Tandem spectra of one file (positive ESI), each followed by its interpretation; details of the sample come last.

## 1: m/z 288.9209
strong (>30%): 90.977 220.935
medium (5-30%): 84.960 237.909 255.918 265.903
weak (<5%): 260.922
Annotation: Likely inorganic or metal-containing ion. RT 330 s.

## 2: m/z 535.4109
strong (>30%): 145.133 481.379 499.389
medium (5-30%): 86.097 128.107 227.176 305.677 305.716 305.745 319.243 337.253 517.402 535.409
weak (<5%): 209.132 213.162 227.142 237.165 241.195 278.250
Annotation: Fragments: 499.389 C31H51N2O3+, 481.379 C31H49N2O2+, 227.176 C12H23N2O2+, 145.133 C7H17N2O+, 128.107 C7H14NO+, 86.097 C5H12N+. Likely formula C31H54N2O5 ([M+H]+, ion C31H55N2O5+). Class: Steroids and steroid derivatives. RT 334 s.
Chance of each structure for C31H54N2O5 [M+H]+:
  N-acetyl-cadaverine-CA, CC(=O)NCCCCCNC(=O)CCC(C)C1CCC2C3C(O)CC4CC(O)CCC4(C)C3CC(O)C12C (in silico): 0.10
  none of these: 0.90

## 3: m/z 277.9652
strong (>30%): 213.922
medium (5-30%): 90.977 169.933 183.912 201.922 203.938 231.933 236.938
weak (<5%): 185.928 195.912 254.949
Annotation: Likely inorganic or metal-containing ion. RT 329 s.

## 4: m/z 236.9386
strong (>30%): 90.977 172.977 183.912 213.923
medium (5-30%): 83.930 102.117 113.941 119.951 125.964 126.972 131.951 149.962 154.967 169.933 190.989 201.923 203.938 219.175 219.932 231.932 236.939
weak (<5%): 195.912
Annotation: Likely inorganic or metal-containing ion. RT 329 s.

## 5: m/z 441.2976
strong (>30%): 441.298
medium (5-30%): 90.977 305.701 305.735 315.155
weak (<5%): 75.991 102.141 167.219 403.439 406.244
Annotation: Best ion formula, uncertain: C26H42NaO4+. A better scan would help confirm this. RT 334 s.

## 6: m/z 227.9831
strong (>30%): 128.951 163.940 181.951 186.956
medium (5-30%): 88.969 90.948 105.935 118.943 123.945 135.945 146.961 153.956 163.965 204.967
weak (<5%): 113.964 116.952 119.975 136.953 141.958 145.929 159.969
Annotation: Likely inorganic or metal-containing ion. RT 332 s.

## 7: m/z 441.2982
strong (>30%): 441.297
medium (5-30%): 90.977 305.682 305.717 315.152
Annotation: Best ion formula, uncertain: C26H42NaO4+. A better scan would help confirm this. RT 328 s.

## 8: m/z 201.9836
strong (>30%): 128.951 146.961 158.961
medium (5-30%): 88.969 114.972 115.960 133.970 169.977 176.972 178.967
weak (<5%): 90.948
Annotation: Likely inorganic or metal-containing ion. RT 330 s.

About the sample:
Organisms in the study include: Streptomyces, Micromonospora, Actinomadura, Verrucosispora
Acquired on: Q Exactive
Sample metadata: extract: ethyl acetate; method: Q Exactive, C18, positive mode; material: bacterial culture crude extract; medium: medium A1; time: 7 days; strain: PTE-077
Project: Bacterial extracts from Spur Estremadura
